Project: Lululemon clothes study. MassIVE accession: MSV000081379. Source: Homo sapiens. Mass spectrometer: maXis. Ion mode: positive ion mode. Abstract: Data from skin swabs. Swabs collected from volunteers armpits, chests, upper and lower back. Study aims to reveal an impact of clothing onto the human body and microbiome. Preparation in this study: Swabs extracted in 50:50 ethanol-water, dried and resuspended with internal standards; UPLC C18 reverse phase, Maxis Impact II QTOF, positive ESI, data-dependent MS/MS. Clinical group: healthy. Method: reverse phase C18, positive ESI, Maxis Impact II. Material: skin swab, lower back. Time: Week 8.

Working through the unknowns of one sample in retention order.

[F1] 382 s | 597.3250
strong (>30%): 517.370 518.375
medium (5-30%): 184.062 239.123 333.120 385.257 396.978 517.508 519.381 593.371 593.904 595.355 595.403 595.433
Ion formula C26H54NaO11S+; adduct and structure open. This scan alone may not settle the call.

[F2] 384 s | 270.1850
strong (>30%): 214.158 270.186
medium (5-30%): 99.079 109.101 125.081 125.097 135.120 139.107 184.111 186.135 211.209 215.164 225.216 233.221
Tentative composition C18H24NO+.

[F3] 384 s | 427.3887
strong (>30%): 324.327 [C21H42NO+ (C4H9NO2 lost)] 325.331 427.384
medium (5-30%): 89.060 109.068 111.080 [C7H11O+] 121.087 [C5H13O3+] 127.096 202.100 261.196 301.177 325.296 345.220 407.190
Tentative composition C25H51N2O3+.
Candidates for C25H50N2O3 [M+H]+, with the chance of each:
- 45% carboxymethyl-dimethyl-[3-(octadecanoylamino)propyl]azanium, CCCCCCCCCCCCCCCCCC(=O)NCCC[N+](C)(C)CC(=O)[O-]
- 55% other

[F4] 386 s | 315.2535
strong (>30%): 123.117 [C9H15+ (C9H20O4 lost)] 205.194 [C15H25+ (C3H10O4 lost)] 223.208 [C15H27O+ (C3H8O3 lost)] 297.245 [C18H33O3+ (H2O lost)] 315.252 [precursor]
medium (5-30%): 97.065 [C6H9O+] 107.087 [C8H11+] 109.088 121.104 122.106 136.121 139.071 206.198 241.214 [C15H29O2+ (C3H6O2 lost)]
Likely the lipid MG 15:1 (C18H34O4, [M+H]+).

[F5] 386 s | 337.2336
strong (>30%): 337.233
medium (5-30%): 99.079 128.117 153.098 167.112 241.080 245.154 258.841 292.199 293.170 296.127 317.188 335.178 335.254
Ion formula C18H34NaO4+; adduct and structure open. This ion alone may not settle the call.

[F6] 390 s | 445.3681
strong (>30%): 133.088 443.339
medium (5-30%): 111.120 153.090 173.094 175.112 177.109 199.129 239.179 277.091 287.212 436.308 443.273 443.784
Tentative composition C29H49O3+. This scan alone may not settle the call. Some main peaks are unassigned, so the spectrum may be mixed.

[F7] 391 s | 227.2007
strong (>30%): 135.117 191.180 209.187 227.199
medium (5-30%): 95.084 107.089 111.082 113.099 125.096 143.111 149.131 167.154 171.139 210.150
Ion formula C14H27O2+; adduct and structure open.

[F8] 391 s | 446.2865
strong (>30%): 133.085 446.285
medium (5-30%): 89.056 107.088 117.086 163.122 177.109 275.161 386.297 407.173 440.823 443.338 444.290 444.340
No annotation.

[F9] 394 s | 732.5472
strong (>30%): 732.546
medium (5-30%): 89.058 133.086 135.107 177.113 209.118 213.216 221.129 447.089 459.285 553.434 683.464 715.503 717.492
Tentative composition C36H78NO13+.

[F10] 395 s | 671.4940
strong (>30%): 89.061 [C4H9O2+] 117.090 [C6H13O2+] 133.087 [C6H13O3+] 177.112 [C8H17O4+] 239.149 [C10H23O6+] 257.248 [C16H33O2+] 301.273 [C18H37O3+] 671.497 [precursor]
medium (5-30%): 134.089 161.117 [C8H17O3+] 169.178 213.226 258.247 503.309 [C22H47O12+ (C12H24 lost)]
[M+H]+ of C34H70O12; probably CCCCCCCCCCCCOCCOCCOCCOCCOCCOCCOCCOCCOCCOCCOCCO or a near isomer. Class: Organooxygen compounds.
Candidates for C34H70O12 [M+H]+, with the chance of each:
- 71% CCCCCCCCCCCCOCCOCCOCCOCCOCCOCCOCCOCCOCCOCCOCCO
- 29% other

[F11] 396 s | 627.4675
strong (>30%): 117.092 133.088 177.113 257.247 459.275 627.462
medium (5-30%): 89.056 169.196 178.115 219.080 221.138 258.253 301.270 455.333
C32H67O11+; most likely C32H66O11 as [M+H]+. No structure assigned.

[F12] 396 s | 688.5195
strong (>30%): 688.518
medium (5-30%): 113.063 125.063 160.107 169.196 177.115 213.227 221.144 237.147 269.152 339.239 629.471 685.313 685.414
Ion formula C34H74NO12+; adduct and structure open. This scan alone may not settle the call.

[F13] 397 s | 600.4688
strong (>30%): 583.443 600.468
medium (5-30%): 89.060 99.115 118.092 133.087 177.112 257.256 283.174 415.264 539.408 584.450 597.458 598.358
Ion formula C30H66NO10+; adduct and structure open.

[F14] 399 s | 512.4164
strong (>30%): 495.389 [C26H55O8+ (NH3 lost)] 512.414
medium (5-30%): 89.060 [C4H9O2+] 133.086 [C6H13O3+] 177.112 [C8H17O4+] 301.274 327.200 [C14H31O8+ (C12H27N lost)] 496.394
weak (<5%): 117.092 213.221 [C14H29O+] 221.140 [C10H21O5+] 257.247 [C16H33O2+] 451.359 [C24H51O7+ (C2H7NO lost)] 497.396
Tentatively Dodecylheptaglycol, CCCCCCCCCCCCOCCOCCOCCOCCOCCOCCOCCO or a related isomer (C26H54O8, [M+NH4]+). Class: Organooxygen compounds.
Candidates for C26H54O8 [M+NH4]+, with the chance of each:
- 68% Dodecylheptaglycol, CCCCCCCCCCCCOCCOCCOCCOCCOCCOCCOCCO
- 32% other

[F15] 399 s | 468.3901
strong (>30%): 451.362 [C24H51O7+ (NH3 lost)] 468.388 [precursor]
medium (5-30%): 89.060 133.086 177.113 257.249 [C16H33O2+] 283.174 [C12H27O7+ (C12H27N lost)] 452.367 453.371
weak (<5%): 169.194 213.221 258.250
Tentatively Hexaethylene glycol monododecyl ether, CCCCCCCCCCCCOCCOCCOCCOCCOCCOCCO or a related isomer (C24H50O7, [M+NH4]+). Class: Organooxygen compounds.
Candidates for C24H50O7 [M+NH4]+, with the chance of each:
- 70% Hexaethylene glycol monododecyl ether, CCCCCCCCCCCCOCCOCCOCCOCCOCCOCCO
- 30% other

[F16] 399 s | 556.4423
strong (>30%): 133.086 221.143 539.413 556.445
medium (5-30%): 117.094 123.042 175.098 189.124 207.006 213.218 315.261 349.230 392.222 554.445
Tentative composition C28H62NO9+.

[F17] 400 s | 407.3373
strong (>30%): 89.060 133.086 239.148 [C10H23O6+ (C12H24 lost)] 407.338 [precursor]
medium (5-30%): 85.102 [C6H13+] 90.063 113.134 [C8H17+] 177.111 221.134 240.154 257.245 [C16H33O2+ (C6H14O4 lost)] 258.253 301.275 [C18H37O3+ (C4H10O3 lost)] 302.279
Tentatively Laureth-5, CCCCCCCCCCCCOCCOCCOCCOCCOCCO or a related isomer (C22H46O6, [M+H]+). Class: Organooxygen compounds.
Candidates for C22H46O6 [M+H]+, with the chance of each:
- 63% Laureth-5, CCCCCCCCCCCCOCCOCCOCCOCCOCCO
- 4% CCCCCCCCCC(C)COCCOCCOCCOCCOCCO
- 3% CCCCCCCC(C)CCCOCCOCCOCCOCCOCCO
- 3% CCCCCCCCC(C)CCOCCOCCOCCOCCOCCO
- 3% CCCCCCC(C)CCCCOCCOCCOCCOCCOCCO
- 24% other

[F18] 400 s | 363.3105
strong (>30%): 89.059 133.086 195.123 [C8H19O5+ (C12H24 lost)] 363.311 [precursor]
medium (5-30%): 85.101 [C6H13+] 99.105 107.069 [C4H11O3+] 110.882 113.135 134.090 177.111 196.127 257.250 [C16H33O2+ (C4H10O3 lost)] 262.974
Tentatively 3,6,9,12-Tetraoxatetracosan-1-ol, CCCCCCCCCCCCOCCOCCOCCOCCO or a related isomer (C20H42O5, [M+H]+). Class: Organooxygen compounds.
Candidates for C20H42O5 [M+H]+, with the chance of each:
- 39% 3,6,9,12-Tetraoxatetracosan-1-ol, CCCCCCCCCCCCOCCOCCOCCOCCO
- 61% other

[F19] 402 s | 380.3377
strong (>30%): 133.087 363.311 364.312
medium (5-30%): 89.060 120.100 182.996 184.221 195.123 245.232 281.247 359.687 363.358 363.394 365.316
Tentative composition C20H46NO5+.

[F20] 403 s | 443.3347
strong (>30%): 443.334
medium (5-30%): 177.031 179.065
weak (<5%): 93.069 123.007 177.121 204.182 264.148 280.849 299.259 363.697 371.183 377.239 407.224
Tentative composition C23H48NaO6+. This ion alone may not settle the call.

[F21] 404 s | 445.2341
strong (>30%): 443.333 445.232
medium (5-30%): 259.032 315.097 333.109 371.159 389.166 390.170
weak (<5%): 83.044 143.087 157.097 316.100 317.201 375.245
Tentative composition C20H39NaO7P+.

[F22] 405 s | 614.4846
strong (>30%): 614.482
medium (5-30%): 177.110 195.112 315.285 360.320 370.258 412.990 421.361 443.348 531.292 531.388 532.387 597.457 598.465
Tentative composition C31H68NO10+. This scan alone may not settle the call.

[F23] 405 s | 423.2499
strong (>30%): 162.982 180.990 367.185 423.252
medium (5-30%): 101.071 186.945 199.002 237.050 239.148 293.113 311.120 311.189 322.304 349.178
Tentative composition C20H40O7P+.

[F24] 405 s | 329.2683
strong (>30%): 93.071 [C7H9+] 121.100 [C9H13+] 135.118 [C10H15+ (C9H22O4 lost)] 136.128 219.211 [C16H27+ (C3H10O4 lost)] 220.215 237.221 [C16H29O+ (C3H8O3 lost)] 238.225 255.232 [C16H31O2+ (C3H6O2 lost)] 311.257 [C19H35O3+ (H2O lost)] 312.263 329.271 [precursor]
medium (5-30%): 82.074 163.147 [C12H19+ (C7H18O4 lost)]
Tentatively the lipid MG 16:1 (C19H36O4, [M+H]+).

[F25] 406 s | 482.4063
strong (>30%): 133.086 465.376 [C25H53O7+ (NH3 lost)] 482.405 [precursor]
medium (5-30%): 127.149 [C9H19+] 151.098 [C6H15O4+] 177.111 185.082 [C9H13O4+] 185.158 204.182 205.137 271.254 283.177 [C12H27O7+ (C13H29N lost)] 400.305 466.379
C25H56NO7+; most likely C25H52O7 as [M+NH4]+. No structure assigned. Class: Organooxygen compounds. This scan alone may not settle the call.
Candidates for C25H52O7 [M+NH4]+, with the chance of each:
- 27% CCCCCCCCCCCCCOCCOCCOCCOCCOCCOCCO
- 12% CC(C)CCCCCCCCCCOCCOCCOCCOCCOCCOCCO
- 61% other

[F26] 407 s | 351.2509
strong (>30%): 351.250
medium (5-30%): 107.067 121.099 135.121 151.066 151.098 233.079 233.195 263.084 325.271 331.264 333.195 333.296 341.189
Ion formula C19H36NaO4+; adduct and structure open. This ion alone may not settle the call.

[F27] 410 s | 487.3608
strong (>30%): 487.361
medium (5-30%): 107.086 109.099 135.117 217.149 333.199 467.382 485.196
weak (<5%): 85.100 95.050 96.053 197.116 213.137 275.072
Ion formula C25H52NaO7+; adduct and structure open. This ion alone may not settle the call.

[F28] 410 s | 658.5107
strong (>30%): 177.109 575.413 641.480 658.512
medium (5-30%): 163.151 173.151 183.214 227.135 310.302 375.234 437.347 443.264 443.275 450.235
Tentative composition C33H72NO11+. This scan alone may not settle the call. Some main peaks are unassigned, so the spectrum may be mixed.

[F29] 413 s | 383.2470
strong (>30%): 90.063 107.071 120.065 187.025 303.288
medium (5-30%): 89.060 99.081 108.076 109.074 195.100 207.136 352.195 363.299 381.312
Ion formula C18H39O6S+; adduct and structure open. This scan alone may not settle the call. Some main peaks are unassigned, so the spectrum may be mixed.
